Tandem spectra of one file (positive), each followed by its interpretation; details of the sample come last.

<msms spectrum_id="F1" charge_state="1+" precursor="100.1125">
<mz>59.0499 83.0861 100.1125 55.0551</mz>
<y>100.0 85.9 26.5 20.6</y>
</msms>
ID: Composition C6H14N+; not identified further. Estimated probability 0.97. Retention 12.8 min.
Peak formulas, by exact mass: 100.1125 C6H14N+ precursor | 83.0861 C6H11+ | 55.0551 C4H7+

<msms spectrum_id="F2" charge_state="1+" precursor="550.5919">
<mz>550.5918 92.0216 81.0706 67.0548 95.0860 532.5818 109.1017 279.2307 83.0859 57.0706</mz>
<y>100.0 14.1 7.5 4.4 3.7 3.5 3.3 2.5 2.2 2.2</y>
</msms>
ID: Best ion formula, uncertain: C37H76NO+. Estimated probability 0.74. Retention 12.7 min.
Peak formulas, by exact mass: 550.5918 C37H76NO+ precursor | 532.5818 C37H74N+ | 109.1017 C8H13+ | 95.0860 C7H11+ | 83.0859 C6H11+ | 81.0706 C6H9+ | 67.0548 C5H7+ | 57.0706 C4H9+
Chance of each structure for C37H75NO [M+H]+: 21% heptatriacontanamide, CCCCCCCCCCCCCCCCCCCCCCCCCCCCCCCCCCCCC(N)=O | 6% 19-nitrosoheptatriacontane, CCCCCCCCCCCCCCCCCCC(CCCCCCCCCCCCCCCCCC)N=O | 4% 11,19-dibutyl-15-nitrosononacosane, CCCCCCCCCCC(CCCC)CCCC(CCCC(CCCC)CCCCCCCCCC)N=O | 69% other

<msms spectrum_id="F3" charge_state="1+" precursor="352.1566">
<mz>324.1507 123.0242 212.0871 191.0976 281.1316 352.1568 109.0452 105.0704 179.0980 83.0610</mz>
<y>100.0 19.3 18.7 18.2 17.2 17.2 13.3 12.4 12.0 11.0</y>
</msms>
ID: Small ions: 105.0704 C8H9+, 83.0610 C4H7N2+. No confident formula. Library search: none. Retention 12.7 min.

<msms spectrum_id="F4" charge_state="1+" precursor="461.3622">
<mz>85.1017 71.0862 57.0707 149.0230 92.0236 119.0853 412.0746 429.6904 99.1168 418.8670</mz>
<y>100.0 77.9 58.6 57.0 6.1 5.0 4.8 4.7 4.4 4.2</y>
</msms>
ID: Tentatively CC(C)CCCCCCCCOC(=O)c1ccccc1C(=O)OCCCCCCCC(C)C or a related isomer (C29H48O4, [M+H]+). Class: Benzene and substituted derivatives. Estimated probability 0.51. Retention 12.7 min.
Peak formulas, by exact mass: 149.0230 C8H5O3+ | 119.0853 C9H11+ | 99.1168 C7H15+ | 85.1017 C6H13+ | 71.0862 C5H11+ | 57.0707 C4H9+
Chance of each structure for C29H48O4 [M+H]+: 16% CC(C)CCCCCCCCOC(=O)c1ccccc1C(=O)OCCCCCCCC(C)C | 8% 1-O-decyl 2-O-undecyl benzene-1,2-dicarboxylate, CCCCCCCCCCCOC(=O)c1ccccc1C(=O)OCCCCCCCCCC | 5% CC(C)CCCCCCCCCCOC(=O)c1ccccc1C(=O)OCCCCCC(C)C | 4% 1-O-decyl 2-O-(9-methyldecyl) benzene-1,2-dicarboxylate, CCCCCCCCCCOC(=O)c1ccccc1C(=O)OCCCCCCCCC(C)C | 3% 2-O-(8-methylnonyl) 1-O-undecyl benzene-1,2-dicarboxylate, CCCCCCCCCCCOC(=O)c1ccccc1C(=O)OCCCCCCCC(C)C | 64% other

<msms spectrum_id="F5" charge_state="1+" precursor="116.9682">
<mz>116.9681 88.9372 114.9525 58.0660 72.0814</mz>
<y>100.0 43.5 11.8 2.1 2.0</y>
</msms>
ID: Reads as inorganic or metal-containing ion. Estimated probability 0.80. Retention 12.7 min.

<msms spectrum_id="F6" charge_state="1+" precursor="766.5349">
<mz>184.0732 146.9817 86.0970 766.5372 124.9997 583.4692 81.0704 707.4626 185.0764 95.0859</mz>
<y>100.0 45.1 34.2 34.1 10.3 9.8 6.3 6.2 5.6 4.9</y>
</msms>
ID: Best ion formula, uncertain: C41H78NNaO8P+. Class: Glycerophospholipids. Estimated probability 0.77. Retention 12.7 min.
Peak formulas, by exact mass: 766.5372 C41H78NNaO8P+ precursor | 707.4626 C38H69NaO8P+ | 146.9817 C2H5NaO4P+ | 95.0859 C7H11+ | 86.0970 C5H12N+ | 81.0704 C6H9+

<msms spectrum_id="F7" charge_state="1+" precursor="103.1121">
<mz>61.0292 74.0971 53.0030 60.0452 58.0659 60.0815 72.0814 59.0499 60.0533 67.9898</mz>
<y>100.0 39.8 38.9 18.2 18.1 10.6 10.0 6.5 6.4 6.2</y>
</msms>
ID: Small ions: 74.0971 C4H12N+, 72.0814 C4H10N+. No confident formula. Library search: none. Retention 12.8 min.

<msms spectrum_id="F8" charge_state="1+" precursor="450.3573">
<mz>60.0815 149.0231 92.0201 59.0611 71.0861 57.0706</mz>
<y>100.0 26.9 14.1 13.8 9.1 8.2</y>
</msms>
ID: Small ions: 71.0861 C5H11+, 57.0706 C4H9+. No confident formula. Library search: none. Retention 12.7 min.

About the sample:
Organism: Homo sapiens
Acquired on: Q-Exactive MS
Study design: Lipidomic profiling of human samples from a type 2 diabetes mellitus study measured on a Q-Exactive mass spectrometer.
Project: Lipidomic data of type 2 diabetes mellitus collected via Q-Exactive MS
